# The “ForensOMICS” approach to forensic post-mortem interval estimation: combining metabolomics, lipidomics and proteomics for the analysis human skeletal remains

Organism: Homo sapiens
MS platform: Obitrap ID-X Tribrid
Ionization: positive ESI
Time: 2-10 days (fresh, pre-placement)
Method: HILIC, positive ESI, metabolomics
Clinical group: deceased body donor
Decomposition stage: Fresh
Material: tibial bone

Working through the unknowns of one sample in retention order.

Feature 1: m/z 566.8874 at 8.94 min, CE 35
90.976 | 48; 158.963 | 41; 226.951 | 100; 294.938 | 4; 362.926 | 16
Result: Reads as inorganic or metal-containing ion. Estimated probability 0.80.

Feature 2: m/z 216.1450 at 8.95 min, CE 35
55.054 | 9 <C4H7+>; 56.049 | 3; 60.044 | 3; 70.065 | 21 <C4H8N+>; 75.055 | 11 <C2H7N2O+>; 82.065 | 13 <C5H8N+>; 95.060 | 6 <C5H7N2+>; 98.060 | 6 <C5H8NO+>; 100.075 | 32 <C5H10NO+>; 112.075 | 56 <C6H10NO+>
115.086 | 8 <C5H11N2O+>; 139.086 | 9 <C7H11N2O+ loss of CH7N3O>; 140.070 | 11; 142.097 | 6 <C6H12N3O+ (piece *C(=O)CCCCN=C(N)N)>; 156.113 | 10 <C7H14N3O+ loss of CH4N2O>; 157.097 | 100 <C7H13N2O2+ (piece *CCCCC(=O)NCC(N)=O)>; 161.151 | 3; 174.123 | 3; 182.092 | 27; 199.118 | 8 <C8H15N4O2+ loss of NH3>
201.885 | 3; 216.145 | 60 <C8H18N5O2+ precursor>
Result: Likely NC(=O)CNC(=O)CCCCN=C(N)N (C8H17N5O2, [M+H]+). Class: Carboxylic acids and derivatives. Estimated probability 0.71.
Chance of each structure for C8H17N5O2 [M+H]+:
  NC(=O)CNC(=O)CCCCN=C(N)N (0.71)
  NCC(=O)NC(C=O)CCCN=C(N)N (0.05)
  other (0.24)

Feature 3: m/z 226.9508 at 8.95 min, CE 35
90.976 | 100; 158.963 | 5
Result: Probably not a sample metabolite as such: salt cluster ion, C3H3O6Na4+. Estimated probability 0.97.

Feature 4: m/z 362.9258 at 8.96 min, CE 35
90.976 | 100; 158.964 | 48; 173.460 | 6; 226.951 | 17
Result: Reads as inorganic or metal-containing ion. Estimated probability 0.80.

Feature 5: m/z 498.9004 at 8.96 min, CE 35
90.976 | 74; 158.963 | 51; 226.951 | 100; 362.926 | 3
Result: Probably not a sample metabolite as such: salt cluster ion, C7H3O10F6Na6+. Estimated probability 0.96.

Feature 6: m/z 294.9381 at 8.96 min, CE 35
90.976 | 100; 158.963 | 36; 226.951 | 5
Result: Reads as inorganic or metal-containing ion. Estimated probability 0.80.

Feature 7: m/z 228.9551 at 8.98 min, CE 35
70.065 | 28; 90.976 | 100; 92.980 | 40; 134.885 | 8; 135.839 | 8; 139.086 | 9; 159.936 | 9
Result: Reads as inorganic or metal-containing ion. Estimated probability 0.80.

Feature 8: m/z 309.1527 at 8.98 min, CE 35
58.973 | 3; 59.049 | 12 <C3H7O+>; 80.028 | 3; 160.133 | 4 <C8H18NO2+>; 222.120 | 6 <C9H17N3NaO2+ loss of C3H5NO2>; 261.131 | 4 <C11H18N4NaO2+ loss of CH4O2>; 279.142 | 26 <C11H20N4NaO3+ loss of CH2O>; 309.152 | 100 <C12H22N4NaO4+ precursor>
Result: C12H22N4NaO4+; most likely C12H22N4O4 as [M+Na]+. No structure assigned. Estimated probability 0.83.

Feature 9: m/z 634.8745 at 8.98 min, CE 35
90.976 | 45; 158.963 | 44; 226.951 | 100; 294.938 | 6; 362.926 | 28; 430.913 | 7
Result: Reads as inorganic or metal-containing ion. Estimated probability 0.80.

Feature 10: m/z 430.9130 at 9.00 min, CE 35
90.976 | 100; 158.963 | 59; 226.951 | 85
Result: Probably not a sample metabolite as such: salt cluster ion, C6H6O12Na7+. Estimated probability 0.84.

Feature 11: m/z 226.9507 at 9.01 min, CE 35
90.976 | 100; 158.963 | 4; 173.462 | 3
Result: Probably not a sample metabolite as such: salt cluster ion, C3H3O6Na4+. Estimated probability 0.97.

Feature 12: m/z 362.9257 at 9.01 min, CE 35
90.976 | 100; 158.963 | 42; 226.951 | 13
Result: Probably not a sample metabolite as such: salt cluster ion, C5H5O10Na6+. Estimated probability 0.94.

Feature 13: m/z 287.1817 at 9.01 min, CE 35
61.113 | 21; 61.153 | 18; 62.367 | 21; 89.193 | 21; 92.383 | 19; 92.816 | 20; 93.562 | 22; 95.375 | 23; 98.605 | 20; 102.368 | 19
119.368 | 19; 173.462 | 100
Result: The ion is C11H23N6O3+. A better scan would help confirm this. Some main peaks are unassigned, so the spectrum may be mixed.

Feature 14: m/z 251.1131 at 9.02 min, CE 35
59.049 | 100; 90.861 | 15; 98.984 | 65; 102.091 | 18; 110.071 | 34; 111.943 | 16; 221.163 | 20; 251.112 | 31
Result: No confident match or formula. The spectrum may be mixed.

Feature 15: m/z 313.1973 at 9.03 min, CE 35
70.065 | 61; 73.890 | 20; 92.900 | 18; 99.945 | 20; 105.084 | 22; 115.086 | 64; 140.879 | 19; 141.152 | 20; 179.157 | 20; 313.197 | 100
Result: The ion is C13H25N6O3+. A better scan would help confirm this.

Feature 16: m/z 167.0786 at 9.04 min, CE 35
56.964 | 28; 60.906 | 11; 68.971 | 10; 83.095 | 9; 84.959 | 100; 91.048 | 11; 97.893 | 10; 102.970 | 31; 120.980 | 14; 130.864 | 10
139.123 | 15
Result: Reads as inorganic or metal-containing ion. Estimated probability 0.80.

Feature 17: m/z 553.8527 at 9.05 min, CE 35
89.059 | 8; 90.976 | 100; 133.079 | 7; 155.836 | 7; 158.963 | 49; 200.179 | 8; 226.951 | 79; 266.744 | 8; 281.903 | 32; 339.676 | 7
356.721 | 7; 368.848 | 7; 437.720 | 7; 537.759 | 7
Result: Reads as inorganic or metal-containing ion. Estimated probability 0.80.

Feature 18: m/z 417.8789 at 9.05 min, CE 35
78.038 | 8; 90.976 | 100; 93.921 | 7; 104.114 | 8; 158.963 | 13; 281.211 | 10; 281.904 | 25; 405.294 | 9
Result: Reads as inorganic or metal-containing ion. A better scan would help confirm this. Estimated probability 0.78.

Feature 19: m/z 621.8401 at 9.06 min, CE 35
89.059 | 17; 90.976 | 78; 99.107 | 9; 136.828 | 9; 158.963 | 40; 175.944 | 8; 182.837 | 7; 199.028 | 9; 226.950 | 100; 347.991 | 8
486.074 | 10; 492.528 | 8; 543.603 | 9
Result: Reads as inorganic or metal-containing ion. Estimated probability 0.80.

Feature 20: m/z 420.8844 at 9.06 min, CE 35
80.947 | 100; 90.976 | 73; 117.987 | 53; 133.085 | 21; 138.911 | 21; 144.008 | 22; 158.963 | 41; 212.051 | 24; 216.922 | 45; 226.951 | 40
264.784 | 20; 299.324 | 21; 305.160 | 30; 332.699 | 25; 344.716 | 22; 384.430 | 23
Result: Reads as inorganic or metal-containing ion. Estimated probability 0.65.

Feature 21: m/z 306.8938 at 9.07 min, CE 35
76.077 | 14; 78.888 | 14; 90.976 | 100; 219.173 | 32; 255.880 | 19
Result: Reads as inorganic or metal-containing ion. A better scan would help confirm this. Estimated probability 0.77.

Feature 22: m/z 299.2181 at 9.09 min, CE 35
66.931 | 23; 70.065 | 86 <C4H8N+>; 115.086 | 28 <C5H11N2O+>; 146.959 | 25; 169.108 | 36 <C7H13N4O+>; 299.218 | 100 <C13H27N6O2+ precursor>
Result: Ion formula probably C13H27N6O2+. A better scan would help confirm this. Estimated probability 0.73.
